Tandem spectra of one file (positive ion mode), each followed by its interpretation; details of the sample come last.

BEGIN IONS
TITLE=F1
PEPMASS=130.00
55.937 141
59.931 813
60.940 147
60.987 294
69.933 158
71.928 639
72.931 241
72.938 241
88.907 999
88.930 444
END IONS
Reads as inorganic or metal-containing ion. This scan alone may not settle the call. Confidence 0.78. RT 49 s.

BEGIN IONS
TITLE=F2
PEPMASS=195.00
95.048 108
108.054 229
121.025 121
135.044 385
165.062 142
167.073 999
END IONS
Reads as inorganic or metal-containing ion. This scan alone may not settle the call. Confidence 0.78. RT 50 s.

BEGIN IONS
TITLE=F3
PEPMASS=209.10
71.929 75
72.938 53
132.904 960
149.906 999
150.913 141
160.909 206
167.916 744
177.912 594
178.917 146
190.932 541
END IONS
Reads as inorganic or metal-containing ion. Confidence 0.80. RT 50 s.

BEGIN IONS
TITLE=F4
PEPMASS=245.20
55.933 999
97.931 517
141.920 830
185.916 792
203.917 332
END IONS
Reads as inorganic or metal-containing ion. This scan alone may not settle the call. Confidence 0.78. RT 50 s.

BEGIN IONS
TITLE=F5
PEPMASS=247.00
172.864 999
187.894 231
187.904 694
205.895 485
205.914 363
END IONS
Reads as inorganic or metal-containing ion. This scan alone may not settle the call. Confidence 0.78. RT 50 s.

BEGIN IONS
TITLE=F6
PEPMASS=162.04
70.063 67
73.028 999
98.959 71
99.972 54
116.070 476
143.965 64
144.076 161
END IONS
No annotation. RT 50 s.

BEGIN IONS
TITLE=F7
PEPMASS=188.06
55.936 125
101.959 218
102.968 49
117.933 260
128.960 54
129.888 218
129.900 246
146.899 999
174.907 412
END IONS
Reads as inorganic or metal-containing ion. This scan alone may not settle the call. Confidence 0.78. RT 50 s.

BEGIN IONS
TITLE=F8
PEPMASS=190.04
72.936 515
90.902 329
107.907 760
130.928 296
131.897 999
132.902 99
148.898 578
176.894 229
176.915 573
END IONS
Reads as inorganic or metal-containing ion. This scan alone may not settle the call. Confidence 0.78. RT 50 s.

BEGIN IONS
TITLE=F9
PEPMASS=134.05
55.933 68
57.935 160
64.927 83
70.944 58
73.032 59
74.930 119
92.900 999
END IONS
Reads as inorganic or metal-containing ion. Confidence 0.80. RT 51 s.

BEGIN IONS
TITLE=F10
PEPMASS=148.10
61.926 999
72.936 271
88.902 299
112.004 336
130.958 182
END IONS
Reads as inorganic or metal-containing ion. This scan alone may not settle the call. Confidence 0.78. RT 51 s.

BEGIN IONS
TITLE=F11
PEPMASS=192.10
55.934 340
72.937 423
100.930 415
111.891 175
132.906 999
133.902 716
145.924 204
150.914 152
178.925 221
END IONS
Reads as inorganic or metal-containing ion. Confidence 0.80. RT 51 s.

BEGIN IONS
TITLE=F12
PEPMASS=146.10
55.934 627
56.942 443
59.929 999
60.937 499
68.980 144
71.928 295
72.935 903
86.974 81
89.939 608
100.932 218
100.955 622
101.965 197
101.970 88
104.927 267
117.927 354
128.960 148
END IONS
Reads as inorganic or metal-containing ion. Confidence 0.80. RT 51 s.

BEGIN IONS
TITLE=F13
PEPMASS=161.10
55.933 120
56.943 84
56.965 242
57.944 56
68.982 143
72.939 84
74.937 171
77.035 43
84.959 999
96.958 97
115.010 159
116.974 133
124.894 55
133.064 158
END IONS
Reads as inorganic or metal-containing ion. This scan alone may not settle the call. Confidence 0.78. RT 51 s.

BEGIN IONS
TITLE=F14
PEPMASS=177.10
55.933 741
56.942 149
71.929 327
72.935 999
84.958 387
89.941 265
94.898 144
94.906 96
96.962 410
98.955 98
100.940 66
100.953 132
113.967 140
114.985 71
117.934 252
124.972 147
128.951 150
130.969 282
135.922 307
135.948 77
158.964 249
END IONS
Reads as inorganic or metal-containing ion. Confidence 0.80. RT 51 s.

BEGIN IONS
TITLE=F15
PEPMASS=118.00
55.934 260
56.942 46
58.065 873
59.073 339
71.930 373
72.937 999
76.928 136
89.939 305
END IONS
Reads as inorganic or metal-containing ion. Confidence 0.80. RT 51 s.

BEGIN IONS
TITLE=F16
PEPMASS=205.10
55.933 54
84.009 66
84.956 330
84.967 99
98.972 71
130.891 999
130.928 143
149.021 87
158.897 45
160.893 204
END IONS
Reads as inorganic or metal-containing ion. This scan alone may not settle the call. Confidence 0.78. RT 52 s.

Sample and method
Instrument: ABI Sciex 5600 TripleTOF
Run type: standard
Sample: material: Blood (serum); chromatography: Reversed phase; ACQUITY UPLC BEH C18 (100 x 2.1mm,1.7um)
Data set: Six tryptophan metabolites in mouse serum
